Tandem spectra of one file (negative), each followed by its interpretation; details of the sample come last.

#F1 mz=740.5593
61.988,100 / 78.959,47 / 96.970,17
Ion formula probably C42H79NO7P-. Likely class: Glycerophospholipids. CE 27.5.
Peaks: 78.959 = O3P- | 96.970 = H2O4P-

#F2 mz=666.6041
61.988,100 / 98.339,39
Ion formula C41H80NO5-; adduct and structure open. Likely class: Sphingolipids. This ion alone may not settle the call. CE 27.5.

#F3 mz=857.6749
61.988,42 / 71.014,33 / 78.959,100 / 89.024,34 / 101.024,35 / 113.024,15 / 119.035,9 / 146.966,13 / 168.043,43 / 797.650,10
No formula scored well. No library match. CE 27.5.

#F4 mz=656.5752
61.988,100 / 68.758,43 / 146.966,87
Ion formula C40H79ClNO3-; adduct and structure open. This ion alone may not settle the call. Much of the strong signal is not assigned to this ion. CE 27.5.

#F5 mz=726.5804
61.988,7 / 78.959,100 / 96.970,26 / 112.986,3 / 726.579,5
Tentatively the lipid CerP 42:2;O2 (C42H82NO6P, [M-H]-). CE 27.5.
Peaks: 78.959 = O3P- | 96.970 = H2O4P- | 726.579 = C42H81NO6P- precursor

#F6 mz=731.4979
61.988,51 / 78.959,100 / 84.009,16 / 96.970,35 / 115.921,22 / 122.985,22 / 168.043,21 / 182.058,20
Formula candidates: C38H72N2O9P- 0.22. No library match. CE 27.5.

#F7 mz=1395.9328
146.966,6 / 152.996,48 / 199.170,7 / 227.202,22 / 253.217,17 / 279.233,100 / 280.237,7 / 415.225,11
Ion formula probably C77H137O17P2-. CE 27.5.
Peaks: 199.170 = C12H23O2- | 227.202 = C14H27O2- | 253.217 = C16H29O2- | 279.233 = C18H31O2- | 415.225 = C21H36O6P-

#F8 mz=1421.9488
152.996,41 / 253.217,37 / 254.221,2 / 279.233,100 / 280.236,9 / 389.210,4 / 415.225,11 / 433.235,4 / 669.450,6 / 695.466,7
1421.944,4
Likely formula C79H140O17P2 ([M-H]-, ion C79H139O17P2-). Likely class: Glycerophospholipids. CE 27.5.
Peaks: 253.217 = C16H29O2- | 279.233 = C18H31O2- | 415.225 = C21H36O6P- | 1421.944 = C79H139O17P2- precursor

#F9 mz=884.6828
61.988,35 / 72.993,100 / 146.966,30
Ion formula probably C50H94NO11-. CE 27.5.
Peaks: 72.993 = C2HO3-

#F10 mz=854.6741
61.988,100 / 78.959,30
Ion formula probably C49H92NO10-. CE 27.5.

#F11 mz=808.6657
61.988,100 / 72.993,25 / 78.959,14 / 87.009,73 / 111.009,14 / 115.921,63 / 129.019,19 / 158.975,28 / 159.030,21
Ion formula probably C48H90NO8-. This ion alone may not settle the call. CE 27.5.
Peaks: 72.993 = C2HO3- | 87.009 = C3H3O3- | 111.009 = C5H3O3- | 129.019 = C5H5O4- | 159.030 = C6H7O5-

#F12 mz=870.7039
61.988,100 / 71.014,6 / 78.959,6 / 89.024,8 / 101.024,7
Ion formula probably C50H96NO10-. CE 27.5.
Peaks: 71.014 = C3H3O2- | 89.024 = C3H5O3- | 101.024 = C4H5O3-

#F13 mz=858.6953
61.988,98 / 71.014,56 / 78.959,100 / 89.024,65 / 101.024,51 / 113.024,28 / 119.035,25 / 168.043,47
Ion formula probably C49H94NO10-. What was isolated is the M+2 isotope of that ion. CE 27.5.

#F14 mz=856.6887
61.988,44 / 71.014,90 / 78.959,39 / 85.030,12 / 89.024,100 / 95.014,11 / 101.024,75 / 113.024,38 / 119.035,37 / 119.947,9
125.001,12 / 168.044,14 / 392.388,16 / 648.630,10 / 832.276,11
Ion formula probably C49H94NO10-. CE 27.5.
Peaks: 71.014 = C3H3O2- | 85.030 = C4H5O2- | 89.024 = C3H5O3- | 95.014 = C5H3O2- | 101.024 = C4H5O3- | 113.024 = C5H5O3- | 119.035 = C4H7O4- | 168.044 = C8H8O4-• | 648.630 = C42H82NO3-

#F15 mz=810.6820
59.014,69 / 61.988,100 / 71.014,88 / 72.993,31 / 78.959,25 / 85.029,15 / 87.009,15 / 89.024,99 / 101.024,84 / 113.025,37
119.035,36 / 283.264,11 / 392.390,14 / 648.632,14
Ion formula probably C48H92NO8-. CE 27.5.
Peaks: 59.014 = C2H3O2- | 71.014 = C3H3O2- | 72.993 = C2HO3- | 85.029 = C4H5O2- | 87.009 = C3H3O3- | 89.024 = C3H5O3- | 101.024 = C4H5O3- | 113.025 = C5H5O3- | 119.035 = C4H7O4- | 283.264 = C18H35O2- | 392.390 = C26H50NO- | 648.632 = C42H82NO3-

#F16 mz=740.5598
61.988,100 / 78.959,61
Ion formula probably C42H79NO7P-. Likely class: Glycerophospholipids. CE 27.5.
Peaks: 78.959 = O3P-
